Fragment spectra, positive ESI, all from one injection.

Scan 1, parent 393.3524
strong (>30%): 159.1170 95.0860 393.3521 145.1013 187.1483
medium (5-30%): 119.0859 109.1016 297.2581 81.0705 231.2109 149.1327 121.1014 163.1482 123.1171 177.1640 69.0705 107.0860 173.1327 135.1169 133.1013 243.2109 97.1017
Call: Low-mass fragments fit 159.1170 C12H15+, 145.1013 C11H13+, 95.0860 C7H11+. Retention time: 7.0 min.

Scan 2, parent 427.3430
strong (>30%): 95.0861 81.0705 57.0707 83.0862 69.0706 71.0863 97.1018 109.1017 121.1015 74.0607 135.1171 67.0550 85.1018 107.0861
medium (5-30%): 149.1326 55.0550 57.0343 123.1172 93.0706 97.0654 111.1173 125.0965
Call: Low-mass fragments fit 95.0861 C7H11+, 81.0705 C6H9+, 57.0707 C4H9+. Retention time: 7.0 min.

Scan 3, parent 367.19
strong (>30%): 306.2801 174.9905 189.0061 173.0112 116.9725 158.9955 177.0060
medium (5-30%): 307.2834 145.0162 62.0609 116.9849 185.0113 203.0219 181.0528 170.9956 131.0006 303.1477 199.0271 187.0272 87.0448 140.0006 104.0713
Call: Low-mass fragments fit 104.0713 C4H10NO2+, 87.0448 C4H7O2+, 62.0609 C2H8NO+. Retention time: 7.1 min.

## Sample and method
Organism: Euphorbiaceae
Instrument: Q-Exactive Plus
Preparation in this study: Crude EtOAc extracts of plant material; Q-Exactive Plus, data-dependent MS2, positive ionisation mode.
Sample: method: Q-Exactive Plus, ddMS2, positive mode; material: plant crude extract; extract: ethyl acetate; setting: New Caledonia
Study: New Caledonian Euphorbiaceae part1
